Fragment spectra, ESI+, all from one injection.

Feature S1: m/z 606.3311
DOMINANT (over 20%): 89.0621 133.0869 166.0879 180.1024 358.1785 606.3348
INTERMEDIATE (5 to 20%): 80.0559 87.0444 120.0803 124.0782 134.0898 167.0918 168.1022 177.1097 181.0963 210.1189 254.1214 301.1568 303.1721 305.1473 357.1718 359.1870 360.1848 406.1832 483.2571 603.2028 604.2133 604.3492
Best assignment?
By mass alone: 133.0869 C6H13O3+, 120.0803 C8H10N+, 87.0444 C4H7O2+. No formula scored well. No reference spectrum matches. Retention 184 s.

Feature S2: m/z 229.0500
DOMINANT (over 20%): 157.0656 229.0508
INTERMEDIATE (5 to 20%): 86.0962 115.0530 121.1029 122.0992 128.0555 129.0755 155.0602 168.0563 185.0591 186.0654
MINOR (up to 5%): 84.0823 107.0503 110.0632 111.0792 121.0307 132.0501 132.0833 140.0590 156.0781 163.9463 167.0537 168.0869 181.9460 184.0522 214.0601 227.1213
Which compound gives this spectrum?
No formula scored well. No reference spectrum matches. Retention 178 s.

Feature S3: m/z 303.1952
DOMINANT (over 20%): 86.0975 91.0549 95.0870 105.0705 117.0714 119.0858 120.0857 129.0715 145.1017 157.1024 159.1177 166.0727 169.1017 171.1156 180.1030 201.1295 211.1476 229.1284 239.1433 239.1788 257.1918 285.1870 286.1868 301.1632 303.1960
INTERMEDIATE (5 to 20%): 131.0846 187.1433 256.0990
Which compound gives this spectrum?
Precursor loses CH2O2 + H2O to 239.1788. By mass alone: 169.1017 C13H13+, 159.1177 C12H15+, 145.1017 C11H13+, 119.0858 C9H11+, 105.0705 C8H9+, 91.0549 C7H7+. No formula scored well. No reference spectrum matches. Retention 167 s.

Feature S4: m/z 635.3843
DOMINANT (over 20%): 89.0603 [C4H9O2+ (piece *CCOCCO)] 133.0860 [C6H13O3+ (piece *CCOCCOCCO)] 177.1120 [C8H17O4+ (piece *CCOCCOCCOCCO)]
INTERMEDIATE (5 to 20%): 87.0451 [C4H7O2+] 131.0702 [C6H11O3+] 134.0894 175.0958 221.1384 [C10H21O5+ (piece *CCOCCOCCOCCOCCO)] 265.1634 635.3823 [C28H59O15+ precursor]
MINOR (up to 5%): 178.1165
Which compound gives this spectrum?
Likely HO-PEG14-OH, OCCOCCOCCOCCOCCOCCOCCOCCOCCOCCOCCOCCOCCOCCO (C28H58O15, [M+H]+). Class: Organooxygen compounds. Retention 158 s.
Ranked candidates for C28H58O15 [M+H]+: HO-PEG14-OH, OCCOCCOCCOCCOCCOCCOCCOCCOCCOCCOCCOCCOCCOCCO, p=81%; something else, p=19%

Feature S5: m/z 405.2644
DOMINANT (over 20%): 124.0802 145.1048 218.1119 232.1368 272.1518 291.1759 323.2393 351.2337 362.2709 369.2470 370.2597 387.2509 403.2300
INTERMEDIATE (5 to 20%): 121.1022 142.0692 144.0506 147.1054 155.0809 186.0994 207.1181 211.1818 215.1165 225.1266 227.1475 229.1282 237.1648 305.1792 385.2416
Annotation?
Best ion formula, uncertain: C24H37O5+. Much of the strong signal is not assigned to this ion. Retention 184 s.

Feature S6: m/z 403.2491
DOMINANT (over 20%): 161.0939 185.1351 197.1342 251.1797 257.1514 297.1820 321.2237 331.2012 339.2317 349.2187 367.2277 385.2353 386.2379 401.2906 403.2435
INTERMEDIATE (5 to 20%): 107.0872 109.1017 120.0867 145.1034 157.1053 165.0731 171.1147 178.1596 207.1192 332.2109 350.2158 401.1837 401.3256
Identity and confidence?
The ion is C24H35O5+. Retention 190 s.

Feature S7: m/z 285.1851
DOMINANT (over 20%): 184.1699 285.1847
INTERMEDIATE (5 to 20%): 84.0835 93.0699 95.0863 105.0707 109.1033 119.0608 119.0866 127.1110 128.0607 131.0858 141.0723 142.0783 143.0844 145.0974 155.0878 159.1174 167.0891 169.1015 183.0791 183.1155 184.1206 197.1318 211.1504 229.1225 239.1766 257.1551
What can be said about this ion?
The ion is C19H25O2+. Retention 167 s.

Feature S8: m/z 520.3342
DOMINANT (over 20%): 89.0607 [C4H9O2+] 103.0396 [C4H7O3+] 133.0866 [C6H13O3+] 177.1127 [C8H17O4+] 503.3069 [C22H47O12+ (NH3 lost)]
INTERMEDIATE (5 to 20%): 87.0446 [C4H7O2+] 221.1397 [C10H21O5+] 265.1635 459.2826 [C20H43O11+ (C2H7NO lost)] 504.3111 520.3318 [C22H50NO12+ precursor]
MINOR (up to 5%): 104.0432 131.0703 [C6H11O3+] 134.0906 175.0961 [C8H15O4+] 309.1918
Annotation?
Likely undecaethylene glycol, OCCOCCOCCOCCOCCOCCOCCOCCOCCOCCOCCO or a close isomer (C22H46O12, [M+NH4]+). Class: Organooxygen compounds. Retention 154 s.
Ranked candidates for C22H46O12 [M+NH4]+: undecaethylene glycol, OCCOCCOCCOCCOCCOCCOCCOCCOCCOCCOCCO, p=42%; something else, p=58%

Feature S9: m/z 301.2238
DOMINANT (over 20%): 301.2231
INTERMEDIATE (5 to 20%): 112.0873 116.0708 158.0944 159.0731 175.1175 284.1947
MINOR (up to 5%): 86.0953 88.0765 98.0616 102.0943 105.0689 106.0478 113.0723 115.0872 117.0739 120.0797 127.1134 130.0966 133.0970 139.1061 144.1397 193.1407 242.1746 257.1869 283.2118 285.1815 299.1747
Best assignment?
Ion C14H29N4O3+, likely [M+H]+ of C14H28N4O3; structure open. Retention 172 s.

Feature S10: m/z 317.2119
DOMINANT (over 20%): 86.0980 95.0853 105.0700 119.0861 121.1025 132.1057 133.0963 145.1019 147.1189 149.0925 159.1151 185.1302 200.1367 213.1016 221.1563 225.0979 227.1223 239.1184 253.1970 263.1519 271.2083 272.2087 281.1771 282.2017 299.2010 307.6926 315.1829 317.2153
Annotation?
Precursor loses H2O to 299.2010, CH2O2 + H2O to 253.1970. By mass alone: 145.1019 C11H13+, 119.0861 C9H11+, 105.0700 C8H9+, 95.0853 C7H11+. No formula scored well. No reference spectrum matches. Retention 183 s.

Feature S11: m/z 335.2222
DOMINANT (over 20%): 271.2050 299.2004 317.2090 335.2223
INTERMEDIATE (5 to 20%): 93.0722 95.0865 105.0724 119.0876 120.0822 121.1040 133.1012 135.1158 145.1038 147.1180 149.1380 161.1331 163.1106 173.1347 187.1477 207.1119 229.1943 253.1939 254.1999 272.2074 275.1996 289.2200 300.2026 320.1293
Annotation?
Precursor loses 2 H2O to 299.2004. By mass alone: 161.1331 C12H17+, 133.1012 C10H13+. No formula scored well. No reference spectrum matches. Retention 180 s.

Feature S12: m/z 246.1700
DOMINANT (over 20%): 102.0562 120.0652 [C4H10NO3+ (C8H14O lost)] 127.1142
INTERMEDIATE (5 to 20%): 86.0999 109.1029 200.1684
MINOR (up to 5%): 107.0855 [C8H11+ (C4H13NO4 lost)] 246.1718 [C12H24NO4+ precursor]
What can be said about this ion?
Best ion formula, uncertain: C12H24NO4+. This spectrum alone may not be enough to confirm it. Retention 179 s.

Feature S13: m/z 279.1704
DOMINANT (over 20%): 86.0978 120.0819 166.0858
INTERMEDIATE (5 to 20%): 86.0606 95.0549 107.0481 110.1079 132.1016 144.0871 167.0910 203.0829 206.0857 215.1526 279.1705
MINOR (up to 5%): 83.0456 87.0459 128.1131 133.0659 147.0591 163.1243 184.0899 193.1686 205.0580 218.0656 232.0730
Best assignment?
The ion is C15H23N2O3+. Retention 166 s.

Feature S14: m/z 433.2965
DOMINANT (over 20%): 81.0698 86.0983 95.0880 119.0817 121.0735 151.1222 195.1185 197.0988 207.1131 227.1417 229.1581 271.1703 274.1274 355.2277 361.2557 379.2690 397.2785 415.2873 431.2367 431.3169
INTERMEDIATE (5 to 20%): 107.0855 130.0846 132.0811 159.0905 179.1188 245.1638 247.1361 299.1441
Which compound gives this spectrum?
Precursor loses H2O to 415.2873. By mass alone: 132.0811 C9H10N+, 119.0817 C4H11N2O2+, 107.0855 C8H11+, 81.0698 C6H9+. No formula scored well. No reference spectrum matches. Retention 183 s.

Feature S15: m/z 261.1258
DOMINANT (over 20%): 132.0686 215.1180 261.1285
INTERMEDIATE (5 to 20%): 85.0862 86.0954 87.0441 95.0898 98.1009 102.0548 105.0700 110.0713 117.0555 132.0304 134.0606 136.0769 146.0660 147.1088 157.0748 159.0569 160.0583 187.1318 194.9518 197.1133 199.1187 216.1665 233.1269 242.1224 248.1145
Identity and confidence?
By mass alone: 117.0555 C5H9O3+, 105.0700 C8H9+, 102.0548 C4H8NO2+, 87.0441 C4H7O2+. No formula scored well. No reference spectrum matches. Retention 184 s.

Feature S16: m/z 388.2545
DOMINANT (over 20%): 89.0604 [C4H9O2+] 133.0858 [C6H13O3+] 177.1119 [C8H17O4+] 371.2263
INTERMEDIATE (5 to 20%): 84.0823 134.0910 178.1155 221.1347 229.1609 283.1700 327.2029 [C14H31O8+ (C2H7NO lost)] 372.2292
MINOR (up to 5%): 129.1015 132.0981 195.1218 209.0914 239.1503 [C10H23O6+ (C6H15NO3 lost)] 386.1906
Best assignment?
Best ion formula, uncertain: C16H38NO9+. This scan alone may not settle the call. Retention 136 s.

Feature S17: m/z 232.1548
DOMINANT (over 20%): 88.0386 [C3H6NO2+ (C8H16O2 lost)] 106.0501 [C3H8NO3+ (C8H14O lost)] 127.1114 [C8H15O+ (C3H7NO3 lost)]
INTERMEDIATE (5 to 20%): 84.0809 [C5H10N+ (C6H12O4 lost)] 86.0990 106.0720 107.0534 113.1070 138.1075 140.1169 143.0819 185.1310 214.1460 232.1520
MINOR (up to 5%): 83.0879 128.1147 145.0965 197.1624 206.1505
Which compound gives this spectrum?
The ion is C11H22NO4+. This scan alone may not settle the call. Retention 173 s.

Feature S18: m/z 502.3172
DOMINANT (over 20%): 114.0557 [C5H8NO2+] 456.3142 502.3165 [C29H44NO6+ precursor]
INTERMEDIATE (5 to 20%): 89.0607 96.0449 [C5H6NO+] 115.0600 133.0887 457.3165
MINOR (up to 5%): 177.1101 500.2776
Identity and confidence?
Best ion formula, uncertain: C29H44NO6+. This scan alone may not settle the call. Retention 182 s.

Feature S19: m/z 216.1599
DOMINANT (over 20%): 90.0550 [C3H8NO2+ (C8H14O lost)] 127.1133
INTERMEDIATE (5 to 20%): 119.0838 129.1061 170.0663 172.0786 196.1886 198.1527 202.1057 216.1589 [C11H22NO3+ precursor]
MINOR (up to 5%): 89.0804 92.0584 97.0652 [C6H9O+ (C5H13NO2 lost)] 169.0849 170.1073 199.1564
Best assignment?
Best ion formula, uncertain: C11H22NO3+. This scan alone may not settle the call. Retention 185 s.

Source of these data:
Sample origin: Homo sapiens
Instrument: maXis
Study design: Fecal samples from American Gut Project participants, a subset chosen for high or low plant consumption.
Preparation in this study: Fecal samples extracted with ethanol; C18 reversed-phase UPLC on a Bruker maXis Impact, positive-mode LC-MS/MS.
Run details: extract: ethanol; method: C18 RP-UPLC, Bruker maXis Impact, positive mode; material: feces
Project: AGP high/low plant consumption subset
Accession: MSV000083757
